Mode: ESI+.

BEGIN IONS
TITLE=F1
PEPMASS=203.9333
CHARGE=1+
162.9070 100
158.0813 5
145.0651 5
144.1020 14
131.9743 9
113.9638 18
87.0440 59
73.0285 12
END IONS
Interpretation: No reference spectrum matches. No formula scored well. Eluted at 533 s.

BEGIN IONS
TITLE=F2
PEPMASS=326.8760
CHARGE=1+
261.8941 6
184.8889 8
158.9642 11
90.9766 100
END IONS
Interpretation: Reads as salt cluster ion (C2H6O6Cl2Na4K+). Eluted at 530 s.

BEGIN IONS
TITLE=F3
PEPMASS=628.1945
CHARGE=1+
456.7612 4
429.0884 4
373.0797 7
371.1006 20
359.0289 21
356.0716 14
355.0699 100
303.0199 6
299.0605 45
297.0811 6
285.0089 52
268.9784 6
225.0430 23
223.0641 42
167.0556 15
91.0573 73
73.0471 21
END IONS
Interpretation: Likely siloxane background ion. Eluted at 522 s.

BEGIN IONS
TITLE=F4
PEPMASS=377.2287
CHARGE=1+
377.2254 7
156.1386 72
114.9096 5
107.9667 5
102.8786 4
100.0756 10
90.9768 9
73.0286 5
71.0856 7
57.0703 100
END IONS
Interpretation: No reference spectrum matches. Formula candidates: C17H33N2O7+ 0.53. If C17H33N2O7+: peaks explained: 156.1386 C9H18NO+, 100.0756 C5H10NO+, 73.0286 C3H5O2+, 71.0856 C5H11+, 57.0703 C4H9+. Eluted at 523 s.

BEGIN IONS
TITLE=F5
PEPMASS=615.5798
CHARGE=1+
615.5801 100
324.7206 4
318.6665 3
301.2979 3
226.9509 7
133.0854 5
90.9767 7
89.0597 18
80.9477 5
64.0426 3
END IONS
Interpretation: The ion is C38H76N2NaO2+. This ion alone may not settle the call. Eluted at 522 s.

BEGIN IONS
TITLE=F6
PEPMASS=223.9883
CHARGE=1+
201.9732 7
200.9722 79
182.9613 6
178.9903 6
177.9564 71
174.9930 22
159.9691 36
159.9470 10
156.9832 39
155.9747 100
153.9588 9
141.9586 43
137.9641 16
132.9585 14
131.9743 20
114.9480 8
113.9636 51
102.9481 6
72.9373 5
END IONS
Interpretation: Likely inorganic or metal-containing ion. Eluted at 519 s.

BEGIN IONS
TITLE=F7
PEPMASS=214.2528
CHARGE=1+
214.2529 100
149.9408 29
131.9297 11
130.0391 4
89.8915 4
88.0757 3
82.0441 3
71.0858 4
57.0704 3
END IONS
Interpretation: Best ion formula, uncertain: C14H32N+. Eluted at 526 s.

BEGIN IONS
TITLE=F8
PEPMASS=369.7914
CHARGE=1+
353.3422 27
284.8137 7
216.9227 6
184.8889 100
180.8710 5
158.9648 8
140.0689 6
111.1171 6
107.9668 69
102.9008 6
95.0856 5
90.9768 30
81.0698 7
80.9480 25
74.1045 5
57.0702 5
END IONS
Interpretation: Likely inorganic or metal-containing ion. Eluted at 531 s.

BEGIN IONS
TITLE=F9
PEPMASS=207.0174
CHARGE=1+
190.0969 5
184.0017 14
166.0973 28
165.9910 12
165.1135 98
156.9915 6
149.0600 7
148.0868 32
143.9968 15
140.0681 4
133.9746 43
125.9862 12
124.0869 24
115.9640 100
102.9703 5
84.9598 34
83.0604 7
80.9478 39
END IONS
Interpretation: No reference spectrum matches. No formula scored well. Small ions: 83.0604 C4H7N2+. Eluted at 519 s.

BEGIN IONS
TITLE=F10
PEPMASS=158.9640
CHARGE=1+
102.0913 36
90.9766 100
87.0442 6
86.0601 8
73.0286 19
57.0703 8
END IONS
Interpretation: Likely inorganic or metal-containing ion. This scan alone may not settle the call. Eluted at 531 s.

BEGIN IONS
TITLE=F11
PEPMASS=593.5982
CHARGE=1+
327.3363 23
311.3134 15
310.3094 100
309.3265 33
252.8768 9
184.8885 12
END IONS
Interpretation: Best ion formula, uncertain: C38H77N2O2+. The call may need more than this one scan. Eluted at 532 s.

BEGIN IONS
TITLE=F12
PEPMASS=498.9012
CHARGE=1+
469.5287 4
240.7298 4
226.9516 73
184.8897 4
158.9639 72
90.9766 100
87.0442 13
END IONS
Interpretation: Reads as salt cluster ion (C7H3O10F6Na6+). Eluted at 532 s.

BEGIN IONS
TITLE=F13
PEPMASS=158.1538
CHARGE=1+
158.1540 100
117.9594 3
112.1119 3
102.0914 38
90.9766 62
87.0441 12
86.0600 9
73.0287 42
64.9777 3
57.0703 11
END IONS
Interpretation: Best ion formula, uncertain: C9H20NO+. Eluted at 522 s.

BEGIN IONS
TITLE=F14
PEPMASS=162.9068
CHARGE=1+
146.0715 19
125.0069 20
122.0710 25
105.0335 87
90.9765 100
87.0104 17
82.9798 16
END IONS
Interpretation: Likely inorganic or metal-containing ion. This scan alone may not settle the call. Eluted at 534 s.

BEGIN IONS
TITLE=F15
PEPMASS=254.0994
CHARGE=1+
254.0995 14 C10H17NNaO5+ precursor
194.0785 6 C8H13NNaO3+ loss of C2H4O2
186.1124 5 C9H16NO3+ loss of CHNaO2
185.8893 4
173.1004 6
172.0967 100 C8H14NO3+ loss of C2H3NaO2
87.0441 53 C4H7O2+ loss of C6H10NNaO3
END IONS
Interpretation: [M+Na]+ of C10H17NO5; best candidate, uncertain: 2-[acetyl(2-acetyloxyethyl)amino]ethyl acetate, CC(=O)OCCN(CCOC(C)=O)C(C)=O. Class: Carboxylic acids and derivatives. Eluted at 534 s.
Candidates for C10H17NO5 [M+Na]+, with the chance of each: 0.65 2-[acetyl(2-acetyloxyethyl)amino]ethyl acetate, CC(=O)OCCN(CCOC(C)=O)C(C)=O; 0.35 none of these

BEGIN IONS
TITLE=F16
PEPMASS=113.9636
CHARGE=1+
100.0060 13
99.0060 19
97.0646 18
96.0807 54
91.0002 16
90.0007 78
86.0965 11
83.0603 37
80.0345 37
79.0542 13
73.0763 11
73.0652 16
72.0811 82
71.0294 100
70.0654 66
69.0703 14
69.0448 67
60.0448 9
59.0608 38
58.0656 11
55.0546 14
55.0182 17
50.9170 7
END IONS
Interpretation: Reads as iron adduct ion (FeC2H4NO+). This scan alone may not settle the call. Eluted at 524 s.

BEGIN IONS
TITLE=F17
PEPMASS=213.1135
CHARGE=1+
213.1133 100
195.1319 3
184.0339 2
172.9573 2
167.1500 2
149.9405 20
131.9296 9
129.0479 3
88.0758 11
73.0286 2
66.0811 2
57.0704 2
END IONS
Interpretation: Best ion formula, uncertain: C12H13N4+. This scan alone may not settle the call. Eluted at 530 s.

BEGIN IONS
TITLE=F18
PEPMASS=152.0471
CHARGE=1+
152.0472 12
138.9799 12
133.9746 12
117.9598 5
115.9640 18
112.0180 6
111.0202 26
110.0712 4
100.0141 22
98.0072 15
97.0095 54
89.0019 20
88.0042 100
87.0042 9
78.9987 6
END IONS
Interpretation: Best ion formula, uncertain: C6H11KNO+. This ion alone may not settle the call. Much of the strong signal is not assigned to this ion. Eluted at 531 s.

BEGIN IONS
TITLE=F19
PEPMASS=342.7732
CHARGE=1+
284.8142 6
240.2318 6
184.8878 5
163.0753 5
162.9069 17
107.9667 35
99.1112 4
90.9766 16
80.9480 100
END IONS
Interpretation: Likely inorganic or metal-containing ion. Eluted at 533 s.

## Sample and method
Organism or sample type: Mus musculus
MS platform: Q Exactive
Study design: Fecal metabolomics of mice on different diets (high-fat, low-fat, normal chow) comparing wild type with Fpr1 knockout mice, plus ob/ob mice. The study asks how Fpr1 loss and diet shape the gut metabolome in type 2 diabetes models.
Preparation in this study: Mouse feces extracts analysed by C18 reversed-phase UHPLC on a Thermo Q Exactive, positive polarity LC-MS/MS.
Material: feces
Medium: high-fat diet
Dataset: SEED - Fpr1
